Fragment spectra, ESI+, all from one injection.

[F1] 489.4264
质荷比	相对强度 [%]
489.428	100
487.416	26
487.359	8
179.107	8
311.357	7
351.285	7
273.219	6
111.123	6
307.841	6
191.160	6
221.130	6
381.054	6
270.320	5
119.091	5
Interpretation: Ion formula probably C30H58NaO3+. Another ion of the same compound would help confirm this. Eluted at 562 s.

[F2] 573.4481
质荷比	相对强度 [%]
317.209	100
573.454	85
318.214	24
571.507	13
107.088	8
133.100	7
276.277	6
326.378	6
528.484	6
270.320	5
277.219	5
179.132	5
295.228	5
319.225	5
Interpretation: Ion formula probably C36H61O5+. A better scan would help confirm this. Eluted at 563 s.

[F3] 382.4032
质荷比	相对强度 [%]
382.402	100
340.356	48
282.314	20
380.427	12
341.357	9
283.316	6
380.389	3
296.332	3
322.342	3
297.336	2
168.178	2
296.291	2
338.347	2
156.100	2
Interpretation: Ion formula probably C25H52NO+. A better scan would help confirm this. Eluted at 570 s.
Fragment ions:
- 296.332 C20H42N+
- 340.356 C22H46NO+
- 382.402 precursor

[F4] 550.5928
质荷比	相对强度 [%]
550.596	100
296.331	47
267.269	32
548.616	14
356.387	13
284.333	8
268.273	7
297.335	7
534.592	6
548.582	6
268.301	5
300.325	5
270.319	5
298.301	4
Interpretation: Ranked ion formulas (unconfirmed): C37H76NO+ (score 0.31, explains 35%). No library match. Eluted at 570 s.

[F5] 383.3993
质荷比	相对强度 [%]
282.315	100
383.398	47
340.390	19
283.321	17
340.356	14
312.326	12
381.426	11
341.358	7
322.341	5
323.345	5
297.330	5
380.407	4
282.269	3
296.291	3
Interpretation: Composition C24H51N2O+; not identified further. A better scan would help confirm this. Eluted at 571 s.
Ranked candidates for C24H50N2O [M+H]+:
- CCCCCCCCCCCCCCCCCCNCCCCNC(C)=O, p=0.12
- none of these, p=0.88
Fragment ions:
- 282.315 C19H40N+
- 312.326 C20H42NO+
- 383.398 precursor

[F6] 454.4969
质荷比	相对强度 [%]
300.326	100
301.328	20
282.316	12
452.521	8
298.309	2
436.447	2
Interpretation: Ion formula probably C30H64NO+. Eluted at 573 s.
Fragment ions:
- 282.316 C19H40N+
- 300.326 C19H42NO+

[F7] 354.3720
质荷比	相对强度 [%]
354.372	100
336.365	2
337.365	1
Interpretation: Ion formula probably C23H48NO+. Eluted at 574 s.
Ranked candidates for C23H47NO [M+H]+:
- 3-[[(Z)-icos-11-enyl]amino]propan-1-ol, CCCCCCCCC=CCCCCCCCCCCNCCCO, p=0.20
- CCCCCCCCC=CCCCCCCCCCCNCC(C)O (in silico), p=0.04
- none of these, p=0.76
Fragment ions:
- 336.365 C23H46N+
- 354.372 precursor

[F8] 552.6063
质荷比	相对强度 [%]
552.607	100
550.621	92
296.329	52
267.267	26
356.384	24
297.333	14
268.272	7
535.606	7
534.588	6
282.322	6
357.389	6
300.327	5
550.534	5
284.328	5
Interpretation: Ion formula probably C37H78NO+. Eluted at 577 s.

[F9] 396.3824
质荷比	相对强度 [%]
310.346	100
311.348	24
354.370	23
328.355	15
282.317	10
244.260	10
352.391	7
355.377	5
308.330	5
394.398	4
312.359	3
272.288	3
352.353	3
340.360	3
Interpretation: Ion formula probably C25H50NO2+. A better scan would help confirm this. Eluted at 578 s.
Fragment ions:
- 282.317 C19H40N+
- 310.346 C21H44N+

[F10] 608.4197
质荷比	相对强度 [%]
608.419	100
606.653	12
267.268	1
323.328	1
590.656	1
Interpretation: Ion formula probably C36H60NNaO3P+. Another ion of the same compound would help confirm this. Eluted at 581 s.

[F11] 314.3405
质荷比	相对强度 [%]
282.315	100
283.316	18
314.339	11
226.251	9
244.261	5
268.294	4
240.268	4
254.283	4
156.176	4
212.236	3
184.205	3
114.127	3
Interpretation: Neutral losses: CH4O to 282.315. Ranked ion formulas (unconfirmed): C20H44NO+ (score 0.51, explains 42%). Top candidate: [M+H]+ of C20H43NO. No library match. Eluted at 586 s.

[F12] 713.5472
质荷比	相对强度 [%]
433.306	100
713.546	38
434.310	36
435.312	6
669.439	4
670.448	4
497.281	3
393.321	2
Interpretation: Ion formula probably C46H74NaO4+. Class: Steroids and steroid derivatives. Eluted at 586 s.
Ranked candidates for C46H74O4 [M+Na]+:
- CCCCCC=CCC=CCCCCCCCC(=O)OC1CCC2(C)C3CCC4(C)C(C(C)C=CC(C)C(C)C)CCC4C34C=CC2(C1)OO4, p=0.30
- Erinarol B, CCCCCC=CCC=CCCCCCCCC(=O)OC1C2=C3CCC(C(C)C=CC(C)C(C)C)C3(C)CCC2C2(C)CCC(O)CC23OC13, p=0.06
- CCCCCC=CCC=CCCCCCCCC(=O)OC1CCC2(C)C3CCC4(C)C(CCC4C(C)C=CC(C)C(C)C)C3=CC(=O)C2(O)C1 (in silico), p=0.03
- none of these, p=0.61
Fragment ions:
- 433.306 C28H42NaO2+
- 713.546 precursor

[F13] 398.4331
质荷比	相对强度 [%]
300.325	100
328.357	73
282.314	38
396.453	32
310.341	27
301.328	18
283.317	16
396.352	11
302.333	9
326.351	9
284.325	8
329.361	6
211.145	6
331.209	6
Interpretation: Ion formula probably C26H56NO+. A better scan would help confirm this. Eluted at 595 s.
Fragment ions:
- 300.325 C19H42NO+
- 328.357 C21H46NO+

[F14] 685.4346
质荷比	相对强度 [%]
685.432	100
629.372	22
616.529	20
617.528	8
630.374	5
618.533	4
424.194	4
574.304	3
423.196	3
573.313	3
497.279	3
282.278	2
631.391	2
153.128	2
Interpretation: Neutral losses: C4H8 to 629.372. Fragments with one fitting formula: 153.128 C10H17O+. No formula scored well. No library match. Eluted at 596 s.

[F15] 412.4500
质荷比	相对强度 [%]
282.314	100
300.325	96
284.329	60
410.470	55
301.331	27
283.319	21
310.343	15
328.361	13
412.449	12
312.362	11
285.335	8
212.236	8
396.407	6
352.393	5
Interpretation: Composition C27H58NO+; not identified further. A better scan would help confirm this. Eluted at 601 s.

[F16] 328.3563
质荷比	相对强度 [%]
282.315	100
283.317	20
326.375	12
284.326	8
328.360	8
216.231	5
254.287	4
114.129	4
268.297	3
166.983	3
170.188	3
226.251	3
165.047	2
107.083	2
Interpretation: Ion C21H46NO+, likely [M+H]+ of C21H45NO; structure open. A better scan would help confirm this. Eluted at 601 s.
Fragment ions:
- 114.129 C7H16N+
- 216.231 C13H30NO+
- 282.315 C19H40N+
- 328.360 precursor

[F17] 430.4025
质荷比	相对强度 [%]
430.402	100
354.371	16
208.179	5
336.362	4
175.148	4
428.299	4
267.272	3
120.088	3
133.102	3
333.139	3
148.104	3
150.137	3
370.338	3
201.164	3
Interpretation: Fragments with one fitting formula: 133.102 C10H13+. No formula scored well. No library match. Eluted at 601 s.

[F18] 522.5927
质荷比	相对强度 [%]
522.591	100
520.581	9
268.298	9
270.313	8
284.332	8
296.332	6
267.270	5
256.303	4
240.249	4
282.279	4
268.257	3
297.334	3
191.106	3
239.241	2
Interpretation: No formula scored well. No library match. Eluted at 602 s.

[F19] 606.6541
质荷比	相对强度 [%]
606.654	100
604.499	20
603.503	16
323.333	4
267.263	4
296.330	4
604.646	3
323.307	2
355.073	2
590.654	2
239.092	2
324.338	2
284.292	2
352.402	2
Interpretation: Reads as siloxane background ion. A better scan would help confirm this. Eluted at 603 s.

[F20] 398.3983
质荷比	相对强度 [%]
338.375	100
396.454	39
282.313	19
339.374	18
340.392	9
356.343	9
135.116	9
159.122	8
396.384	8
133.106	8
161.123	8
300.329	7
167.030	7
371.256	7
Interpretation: Ion formula probably C25H52NO2+. A better scan would help confirm this. Eluted at 604 s.

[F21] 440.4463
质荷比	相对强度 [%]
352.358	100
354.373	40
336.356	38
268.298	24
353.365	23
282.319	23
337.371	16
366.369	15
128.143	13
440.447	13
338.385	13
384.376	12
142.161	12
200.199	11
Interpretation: Ion formula probably C28H58NO2+. Eluted at 610 s.
Fragment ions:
- 128.143 C8H18N+
- 352.358 C23H46NO+
- 354.373 C23H48NO+
- 440.447 precursor

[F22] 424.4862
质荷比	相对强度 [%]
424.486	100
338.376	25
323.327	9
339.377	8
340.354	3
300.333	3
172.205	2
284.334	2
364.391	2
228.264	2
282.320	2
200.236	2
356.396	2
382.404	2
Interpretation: Ion formula probably C29H62N+. A better scan would help confirm this. Eluted at 610 s.

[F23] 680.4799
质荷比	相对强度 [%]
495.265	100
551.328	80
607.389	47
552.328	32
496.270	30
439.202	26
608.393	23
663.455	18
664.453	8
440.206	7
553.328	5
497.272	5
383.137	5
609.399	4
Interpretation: Ion formula probably C42H67NO4P+. Class: Organic phosphoric acids and derivatives. Eluted at 617 s.
Fragment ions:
- 439.202 C26H32O4P+
- 495.265 C30H40O4P+
- 551.328 C34H48O4P+
- 552.328 C33H47NO4P+
- 607.389 C38H56O4P+
- 663.455 C42H64O4P+
- 664.453 C41H63NO4P+

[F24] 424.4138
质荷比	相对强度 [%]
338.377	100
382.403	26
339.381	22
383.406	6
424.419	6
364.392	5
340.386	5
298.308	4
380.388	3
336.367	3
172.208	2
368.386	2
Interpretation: Ion formula probably C27H54NO2+. A better scan would help confirm this. Eluted at 619 s.

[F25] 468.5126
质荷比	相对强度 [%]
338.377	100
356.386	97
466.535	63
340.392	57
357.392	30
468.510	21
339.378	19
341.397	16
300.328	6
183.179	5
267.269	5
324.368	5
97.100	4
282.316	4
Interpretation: Ion formula probably C31H66NO+. Eluted at 623 s.

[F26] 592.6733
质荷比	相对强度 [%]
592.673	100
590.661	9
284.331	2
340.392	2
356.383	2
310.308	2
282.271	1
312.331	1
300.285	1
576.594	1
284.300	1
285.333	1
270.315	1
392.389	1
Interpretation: Ion formula probably C41H86N+. Eluted at 624 s.

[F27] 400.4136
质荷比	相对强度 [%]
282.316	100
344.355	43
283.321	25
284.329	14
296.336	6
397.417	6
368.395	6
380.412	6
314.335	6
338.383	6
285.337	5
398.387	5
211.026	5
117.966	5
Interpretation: Ranked ion formulas (unconfirmed): C25H54NO2+ (score 0.37, explains 34%). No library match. Eluted at 626 s.

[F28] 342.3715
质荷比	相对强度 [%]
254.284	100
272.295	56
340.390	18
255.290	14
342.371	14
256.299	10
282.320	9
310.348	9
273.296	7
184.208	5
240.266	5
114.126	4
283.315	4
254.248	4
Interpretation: Ranked ion formulas (unconfirmed): C22H48NO+ (score 0.64, explains 48%). Top candidate: [M+H]+ of C22H47NO. If C22H48NO+: fragments: 310.348 C21H44N+, 272.295 C17H38NO+, 256.299 C17H38N+, 254.284 C17H36N+. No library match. Eluted at 628 s.

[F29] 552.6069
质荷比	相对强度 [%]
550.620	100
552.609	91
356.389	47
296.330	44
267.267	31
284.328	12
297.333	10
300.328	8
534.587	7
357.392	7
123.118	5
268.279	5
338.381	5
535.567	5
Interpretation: Ion formula probably C37H78NO+. Eluted at 629 s.

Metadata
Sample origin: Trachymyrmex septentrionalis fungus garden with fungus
MS platform: maXis
Study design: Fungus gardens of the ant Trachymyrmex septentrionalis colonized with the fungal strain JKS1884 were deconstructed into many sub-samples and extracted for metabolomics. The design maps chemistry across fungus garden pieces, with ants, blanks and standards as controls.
Material: fungus garden
Method: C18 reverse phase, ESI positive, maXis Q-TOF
Extract: dichloromethane-methanol 2:1
Strain: JKS1884
Title: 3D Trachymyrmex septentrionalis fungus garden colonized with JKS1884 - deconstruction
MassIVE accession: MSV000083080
